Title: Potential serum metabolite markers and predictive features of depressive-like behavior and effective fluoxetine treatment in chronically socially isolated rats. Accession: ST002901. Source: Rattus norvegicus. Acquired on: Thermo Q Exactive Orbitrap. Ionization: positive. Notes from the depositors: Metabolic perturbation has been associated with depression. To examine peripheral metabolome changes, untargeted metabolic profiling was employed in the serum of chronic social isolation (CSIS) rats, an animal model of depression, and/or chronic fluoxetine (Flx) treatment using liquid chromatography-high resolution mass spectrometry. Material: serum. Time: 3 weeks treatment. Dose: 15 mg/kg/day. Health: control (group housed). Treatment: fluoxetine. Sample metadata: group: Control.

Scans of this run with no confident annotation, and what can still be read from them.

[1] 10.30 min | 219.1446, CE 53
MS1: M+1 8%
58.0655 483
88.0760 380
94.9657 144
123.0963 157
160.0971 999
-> Ion formula probably C8H19N4O3+.
Peak assignments: 58.0655 = C3H8N+; 88.0760 = C4H10NO+; 160.0971 = C7H14NO3+

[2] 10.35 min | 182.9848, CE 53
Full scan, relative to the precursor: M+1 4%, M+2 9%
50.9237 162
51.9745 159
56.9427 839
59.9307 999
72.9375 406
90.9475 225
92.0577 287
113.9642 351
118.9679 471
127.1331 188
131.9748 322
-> Likely inorganic or metal-containing ion.

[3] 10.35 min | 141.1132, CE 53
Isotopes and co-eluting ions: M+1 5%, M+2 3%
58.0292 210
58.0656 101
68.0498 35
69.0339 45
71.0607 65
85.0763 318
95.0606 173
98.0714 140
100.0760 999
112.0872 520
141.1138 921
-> Ion formula C6H13N4+; adduct and structure open. Class: Diazinanes.
Peak assignments: 58.0656 = C3H8N+; 71.0607 = C3H7N2+; 85.0763 = C4H9N2+; 95.0606 = C5H7N2+; 98.0714 = C4H8N3+; 112.0872 = C5H10N3+; 141.1138 = C6H13N4+ (precursor)

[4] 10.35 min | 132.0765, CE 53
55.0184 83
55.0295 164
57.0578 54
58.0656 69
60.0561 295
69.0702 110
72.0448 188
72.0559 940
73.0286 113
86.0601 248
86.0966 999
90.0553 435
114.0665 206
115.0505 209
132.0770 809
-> Likely 3-Guanidinopropionic acid, NC(N)=NCCC(=O)O (C4H9N3O2, [M+H]+). Class: Organonitrogen compounds. The spectrum may be mixed.
Chance of each structure for C4H9N3O2 [M+H]+: 3-Guanidinopropionic acid, NC(N)=NCCC(=O)O: 0.72; 3-(hydrazinylmethylideneamino)propanoic acid, NN=CNCCC(=O)O: 0.05; none of these: 0.23
Peak assignments: 55.0184 = C3H3O+; 55.0295 = C2H3N2+; 58.0656 = C3H8N+; 72.0448 = C3H6NO+; 73.0286 = C3H5O2+; 90.0553 = C3H8NO2+; 114.0665 = C4H8N3O+; 115.0505 = C4H7N2O2+; 132.0770 = C4H10N3O2+ (precursor)

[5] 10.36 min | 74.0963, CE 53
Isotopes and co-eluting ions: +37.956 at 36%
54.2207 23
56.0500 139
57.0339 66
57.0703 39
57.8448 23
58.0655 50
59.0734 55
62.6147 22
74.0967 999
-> Likely formula C4H11N ([M+H]+, ion C4H12N+).

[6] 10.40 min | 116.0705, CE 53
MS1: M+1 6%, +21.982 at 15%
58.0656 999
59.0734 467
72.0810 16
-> Ion formula C5H10NO2+; adduct and structure open.
Chance of each structure for C5H10NO2 [M]+: C[N+](C)(C)C(=O)C=O (in silico): 0.09; C[N+](C)(C)C1OC1=O (in silico): 0.03; none of these: 0.88
Peak assignments: 58.0656 = C3H8N+

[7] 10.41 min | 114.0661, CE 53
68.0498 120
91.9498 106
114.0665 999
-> Ion formula C4H8N3O+; adduct and structure open. This scan alone may not settle the call.

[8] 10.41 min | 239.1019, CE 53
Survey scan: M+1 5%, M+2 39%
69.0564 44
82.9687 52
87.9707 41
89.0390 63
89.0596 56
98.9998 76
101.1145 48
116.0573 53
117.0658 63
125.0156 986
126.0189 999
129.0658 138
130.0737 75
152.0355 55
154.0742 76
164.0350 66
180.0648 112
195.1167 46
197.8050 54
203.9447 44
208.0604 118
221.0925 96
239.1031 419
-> Ion formula C13H17ClNO+; adduct and structure open. The selected precursor is its M+1 isotope peak.

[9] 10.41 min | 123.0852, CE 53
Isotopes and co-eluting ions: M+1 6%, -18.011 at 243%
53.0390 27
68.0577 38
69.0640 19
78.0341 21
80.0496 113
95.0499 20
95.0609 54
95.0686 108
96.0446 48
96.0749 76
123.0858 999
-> Neutral losses: HCN to 96.0749.

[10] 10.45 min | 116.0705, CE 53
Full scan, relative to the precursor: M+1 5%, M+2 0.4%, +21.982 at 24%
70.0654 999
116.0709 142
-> Likely Proline, O=C(O)C1CCCN1 (C5H9NO2, [M+H]+). Class: Carboxylic acids and derivatives. This scan alone may not settle the call.
Chance of each structure for C5H9NO2 [M+H]+: Proline, O=C(O)C1CCCN1: 0.75; 2-(prop-1-enylamino)acetic acid, CC=CNCC(=O)O: 0.03; none of these: 0.22
Peak assignments: 70.0654 = C4H8N+ pyrrolinium (proline/pyrrolidine immonium); 116.0709 = C5H10NO2+ (precursor)

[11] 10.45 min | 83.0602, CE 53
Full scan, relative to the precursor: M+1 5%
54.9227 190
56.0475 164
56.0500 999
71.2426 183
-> Likely formula C4H6N2 ([M+H]+, ion C4H7N2+).
Chance of each structure for C4H6N2 [M+H]+: Fomepizole, Cc1cn[nH]c1: 0.37; 4-methylimidazole, Cc1cnc[nH]1: 0.11; 1-Methylimidazole, Cn1ccnc1: 0.07; none of these: 0.45
Peak assignments: 56.0500 = C3H6N+

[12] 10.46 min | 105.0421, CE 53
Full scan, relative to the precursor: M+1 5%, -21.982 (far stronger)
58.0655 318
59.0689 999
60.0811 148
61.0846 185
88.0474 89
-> Ion formula C4H6N2Na+; adduct and structure open. Another ion of the same compound would help confirm this. Some main peaks are unassigned, so the spectrum may be mixed.

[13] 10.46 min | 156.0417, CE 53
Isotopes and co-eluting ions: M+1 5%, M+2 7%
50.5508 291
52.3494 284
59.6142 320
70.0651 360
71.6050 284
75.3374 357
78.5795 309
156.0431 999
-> Ion formula C5H11KNO2+; adduct and structure open. This scan alone may not settle the call. Some main peaks are unassigned, so the spectrum may be mixed.

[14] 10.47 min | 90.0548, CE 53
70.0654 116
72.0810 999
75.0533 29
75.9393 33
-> Ion formula C3H8NO2+; adduct and structure open. Some main peaks are unassigned, so the spectrum may be mixed.

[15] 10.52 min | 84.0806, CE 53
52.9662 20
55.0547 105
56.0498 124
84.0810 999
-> Likely formula C5H9N ([M+H]+, ion C5H10N+). The spectrum may be mixed.
Chance of each structure for C5H9N [M+H]+: 2-methyl-1-azabicyclo[1.1.1]pentane, CC1C2CN1C2: 0.13; 1,2,3,6-Tetrahydropyridine, C1=CCNCC1: 0.10; 2-Methylbutyronitrile, CCC(C)C#N: 0.07; none of these: 0.70
Peak assignments: 55.0547 = C4H7+; 56.0498 = C3H6N+; 84.0810 = C5H10N+ (precursor)

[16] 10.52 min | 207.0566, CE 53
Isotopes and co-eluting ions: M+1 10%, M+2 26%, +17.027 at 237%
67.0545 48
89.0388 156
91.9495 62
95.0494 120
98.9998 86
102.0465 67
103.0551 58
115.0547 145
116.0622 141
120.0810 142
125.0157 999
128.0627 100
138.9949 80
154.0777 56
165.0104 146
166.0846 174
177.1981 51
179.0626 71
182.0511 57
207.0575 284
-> Neutral losses: C3H6 to 165.0104. Candidate ion formulas, none certain: C12H12ClO+ 0.89; C11H12O2P+ 0.11. If C12H12ClO+: assigned ions: 179.0626 C11H12Cl+, 165.0104 C9H6ClO+, 138.9949 C7H4ClO+, 125.0157 C7H6Cl+, 115.0547 C9H7+, 103.0551 C8H7+, 98.9998 C5H4Cl+, 95.0494 C6H7O+, 89.0388 C7H5+, 67.0545 C5H7+.
